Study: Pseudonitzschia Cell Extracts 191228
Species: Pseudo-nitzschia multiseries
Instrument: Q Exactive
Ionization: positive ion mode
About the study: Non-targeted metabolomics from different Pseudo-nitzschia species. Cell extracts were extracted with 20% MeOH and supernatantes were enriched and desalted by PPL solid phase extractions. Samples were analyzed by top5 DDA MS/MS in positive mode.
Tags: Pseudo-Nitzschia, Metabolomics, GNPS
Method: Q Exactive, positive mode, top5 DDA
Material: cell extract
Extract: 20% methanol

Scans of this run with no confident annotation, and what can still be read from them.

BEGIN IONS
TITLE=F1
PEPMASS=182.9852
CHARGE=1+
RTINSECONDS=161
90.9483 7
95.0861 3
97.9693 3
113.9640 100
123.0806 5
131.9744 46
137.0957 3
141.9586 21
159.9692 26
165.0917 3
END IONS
Reads as inorganic or metal-containing ion. This scan alone may not settle the call.

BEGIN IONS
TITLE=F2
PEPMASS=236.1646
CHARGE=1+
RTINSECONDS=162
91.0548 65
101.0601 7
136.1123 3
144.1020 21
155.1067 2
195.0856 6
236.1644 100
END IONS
C14H22NO2+; most likely C14H22NO2 as [M]+. No structure assigned.
Peak formulas, by exact mass: 236.1644 C14H22NO2+ (precursor) | 144.1020 C7H14NO2+ loss of C7H8 | 136.1123 C9H14N+ | 101.0601 C5H9O2+ | 91.0548 C7H7+
Chance of each structure for C14H22NO2 [M]+: 0.17 C[N+](C)(CCCCC(=O)O)Cc1ccccc1 (in silico) | 0.83 not listed

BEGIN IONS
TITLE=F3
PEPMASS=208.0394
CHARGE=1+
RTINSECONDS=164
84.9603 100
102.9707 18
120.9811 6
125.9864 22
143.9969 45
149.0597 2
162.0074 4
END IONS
Reads as calcium adduct ion (CaC7H10N3O2+).

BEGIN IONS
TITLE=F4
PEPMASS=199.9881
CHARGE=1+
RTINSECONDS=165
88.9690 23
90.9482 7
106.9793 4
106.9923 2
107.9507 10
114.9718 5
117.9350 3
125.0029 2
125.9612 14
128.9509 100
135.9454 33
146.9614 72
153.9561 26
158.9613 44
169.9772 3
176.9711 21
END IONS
Reads as inorganic or metal-containing ion.

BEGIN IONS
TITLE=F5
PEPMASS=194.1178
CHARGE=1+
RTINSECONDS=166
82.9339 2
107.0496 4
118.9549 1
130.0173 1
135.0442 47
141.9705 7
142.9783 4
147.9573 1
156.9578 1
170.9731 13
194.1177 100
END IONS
The ion is C11H16NO2+. This scan alone may not settle the call.
Peak formulas, by exact mass: 194.1177 C11H16NO2+ (precursor) | 135.0442 C8H7O2+ loss of C3H9N | 107.0496 C7H7O+ loss of C4H9NO

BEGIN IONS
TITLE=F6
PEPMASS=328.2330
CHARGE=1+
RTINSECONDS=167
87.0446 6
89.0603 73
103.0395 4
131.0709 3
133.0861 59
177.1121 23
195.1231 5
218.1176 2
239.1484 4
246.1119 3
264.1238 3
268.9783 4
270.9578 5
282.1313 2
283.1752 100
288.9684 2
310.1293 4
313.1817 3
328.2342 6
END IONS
[M+NH4]+ of C14H30O7; best candidate, uncertain: CCOCCOCCOCCOCCOCCOCCO.
Peak formulas, by exact mass: 328.2342 C14H34NO7+ (precursor) | 283.1752 C12H27O7+ loss of C2H7N | 195.1231 C8H19O5+ | 177.1121 C8H17O4+ | 133.0861 C6H13O3+ | 89.0603 C4H9O2+ | 87.0446 C4H7O2+
Chance of each structure for C14H30O7 [M+NH4]+: 0.61 CCOCCOCCOCCOCCOCCOCCO | 0.39 not listed

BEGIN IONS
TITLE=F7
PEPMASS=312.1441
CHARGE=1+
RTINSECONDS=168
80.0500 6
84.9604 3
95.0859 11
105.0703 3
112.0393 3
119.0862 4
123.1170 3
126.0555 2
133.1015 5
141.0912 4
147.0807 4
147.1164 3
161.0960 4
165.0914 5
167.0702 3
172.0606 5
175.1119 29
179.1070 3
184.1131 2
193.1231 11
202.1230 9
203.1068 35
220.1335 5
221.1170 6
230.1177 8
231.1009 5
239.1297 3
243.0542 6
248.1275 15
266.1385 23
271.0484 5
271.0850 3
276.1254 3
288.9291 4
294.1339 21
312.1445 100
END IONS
[M+H]+ of C15H21NO6; best candidate, uncertain: Domoic acid, CC(=CC=CC(C)C(=O)O)C1CNC(C(=O)O)C1CC(=O)O.
Peak formulas, by exact mass: 312.1445 C15H22NO6+ (precursor) | 294.1339 C15H20NO5+ loss of H2O | 266.1385 C14H20NO4+ loss of CH2O2 | 230.1177 C14H16NO2+ loss of CH6O4 | 221.1170 C13H17O3+ loss of C2H5NO3 | 220.1335 C13H18NO2+ loss of C2H4O4 | 203.1068 C13H15O2+ | 202.1230 C13H16NO+ | 193.1231 C12H17O2+ | 184.1131 C13H14N+ | 179.1070 C11H15O2+ | 175.1119 C12H15O+ | 172.0606 C7H10NO4+ | 167.0702 C9H11O3+ | 165.0914 C10H13O2+ | 161.0960 C11H13O+ | 147.1164 C11H15+ | 147.0807 C10H11O+ | 141.0912 C8H13O2+ | 133.1015 C10H13+ | 126.0555 C6H8NO2+ | 123.1170 C9H15+ | 119.0862 C9H11+ | 112.0393 C5H6NO2+ | 105.0703 C8H9+ | 95.0859 C7H11+ | 80.0500 C5H6N+
Chance of each structure for C15H21NO6 [M+H]+: 0.58 Domoic acid, CC(=CC=CC(C)C(=O)O)C1CNC(C(=O)O)C1CC(=O)O | 0.42 not listed

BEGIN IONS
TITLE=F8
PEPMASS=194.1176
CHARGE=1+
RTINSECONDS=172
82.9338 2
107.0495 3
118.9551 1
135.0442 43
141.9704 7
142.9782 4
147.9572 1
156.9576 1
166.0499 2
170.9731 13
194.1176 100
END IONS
The ion is C11H16NO2+. This scan alone may not settle the call.
Peak formulas, by exact mass: 194.1176 C11H16NO2+ (precursor) | 135.0442 C8H7O2+ loss of C3H9N | 107.0495 C7H7O+ loss of C4H9NO

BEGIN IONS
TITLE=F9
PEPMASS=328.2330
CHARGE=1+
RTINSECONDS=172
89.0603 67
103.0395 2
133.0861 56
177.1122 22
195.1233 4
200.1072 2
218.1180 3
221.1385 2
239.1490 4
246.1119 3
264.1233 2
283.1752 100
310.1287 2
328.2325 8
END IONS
[M+NH4]+ of C14H30O7; best candidate, uncertain: CCOCCOCCOCCOCCOCCOCCO.
Peak formulas, by exact mass: 328.2325 C14H34NO7+ (precursor) | 283.1752 C12H27O7+ loss of C2H7N | 195.1233 C8H19O5+ | 177.1122 C8H17O4+ | 133.0861 C6H13O3+ | 89.0603 C4H9O2+
Chance of each structure for C14H30O7 [M+NH4]+: 0.63 CCOCCOCCOCCOCCOCCOCCO | 0.37 not listed

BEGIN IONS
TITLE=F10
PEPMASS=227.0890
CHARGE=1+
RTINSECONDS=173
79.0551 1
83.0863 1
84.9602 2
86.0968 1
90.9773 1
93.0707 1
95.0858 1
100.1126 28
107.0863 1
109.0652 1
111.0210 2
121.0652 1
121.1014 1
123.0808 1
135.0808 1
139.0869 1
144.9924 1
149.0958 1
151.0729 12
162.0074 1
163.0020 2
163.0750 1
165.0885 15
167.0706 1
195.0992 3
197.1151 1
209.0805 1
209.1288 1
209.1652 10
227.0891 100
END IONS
The ion is C9H16NaO5+. This ion alone may not settle the call.

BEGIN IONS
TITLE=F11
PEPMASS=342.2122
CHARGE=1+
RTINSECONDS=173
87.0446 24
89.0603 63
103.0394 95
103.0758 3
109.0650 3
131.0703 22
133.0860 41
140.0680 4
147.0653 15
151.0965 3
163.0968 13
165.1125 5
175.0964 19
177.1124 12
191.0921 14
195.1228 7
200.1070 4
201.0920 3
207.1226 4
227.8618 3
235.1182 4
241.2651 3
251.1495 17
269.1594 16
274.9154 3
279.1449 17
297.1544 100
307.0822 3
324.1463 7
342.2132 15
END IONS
[M+NH4]+ of C14H28O8; a weak lead is CCOC(=O)COCCOCCOCCOCCOCCO or something close to it.
Peak formulas, by exact mass: 342.2132 C14H32NO8+ (precursor) | 297.1544 C12H25O8+ loss of C2H7N | 279.1449 C12H23O7+ loss of C2H9NO | 269.1594 C11H25O7+ loss of C3H7NO | 251.1495 C11H23O6+ loss of C3H9NO2 | 195.1228 C8H19O5+ | 177.1124 C8H17O4+ | 175.0964 C8H15O4+ | 165.1125 C7H17O4+ | 163.0968 C7H15O4+ | 147.0653 C6H11O4+ | 133.0860 C6H13O3+ | 131.0703 C6H11O3+ | 103.0394 C4H7O3+ | 89.0603 C4H9O2+ | 87.0446 C4H7O2+
Chance of each structure for C14H28O8 [M+NH4]+: 0.42 CCOC(=O)COCCOCCOCCOCCOCCO | 0.58 not listed

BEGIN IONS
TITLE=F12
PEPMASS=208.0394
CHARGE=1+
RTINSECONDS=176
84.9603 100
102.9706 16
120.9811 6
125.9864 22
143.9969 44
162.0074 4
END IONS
Reads as calcium adduct ion (CaC7H10N3O2+).

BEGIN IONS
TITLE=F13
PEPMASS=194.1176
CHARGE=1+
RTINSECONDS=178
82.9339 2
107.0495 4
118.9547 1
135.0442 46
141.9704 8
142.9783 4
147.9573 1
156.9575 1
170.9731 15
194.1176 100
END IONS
The ion is C11H16NO2+. This scan alone may not settle the call.
Peak formulas, by exact mass: 194.1176 C11H16NO2+ (precursor) | 135.0442 C8H7O2+ loss of C3H9N | 107.0495 C7H7O+ loss of C4H9NO

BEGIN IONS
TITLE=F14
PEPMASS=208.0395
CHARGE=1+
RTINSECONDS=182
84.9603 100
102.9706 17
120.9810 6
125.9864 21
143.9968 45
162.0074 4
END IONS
Reads as calcium adduct ion (CaC7H10N3O2+).

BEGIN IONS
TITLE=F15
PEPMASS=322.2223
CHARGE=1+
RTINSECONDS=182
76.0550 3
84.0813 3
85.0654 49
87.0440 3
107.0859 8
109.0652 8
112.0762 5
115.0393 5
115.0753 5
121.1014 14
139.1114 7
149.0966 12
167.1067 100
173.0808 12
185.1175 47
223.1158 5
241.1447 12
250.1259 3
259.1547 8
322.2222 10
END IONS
C15H32NO6+; most likely C15H28O6 as [M+NH4]+. No structure assigned.
Peak formulas, by exact mass: 322.2222 C15H32NO6+ (precursor) | 259.1547 C13H23O5+ loss of C2H9NO | 241.1447 C13H21O4+ loss of C2H11NO2 | 173.0808 C8H13O4+ | 167.1067 C10H15O2+ | 149.0966 C10H13O+ | 139.1114 C9H15O+ | 121.1014 C9H13+ | 115.0753 C6H11O2+ | 115.0393 C5H7O3+ | 109.0652 C7H9O+ | 107.0859 C8H11+ | 85.0654 C5H9O+

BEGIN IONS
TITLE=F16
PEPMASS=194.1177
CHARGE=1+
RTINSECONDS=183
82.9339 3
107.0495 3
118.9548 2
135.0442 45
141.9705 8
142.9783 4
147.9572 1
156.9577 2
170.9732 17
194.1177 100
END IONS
The ion is C11H16NO2+. This scan alone may not settle the call.
Peak formulas, by exact mass: 194.1177 C11H16NO2+ (precursor) | 135.0442 C8H7O2+ loss of C3H9N | 107.0495 C7H7O+ loss of C4H9NO
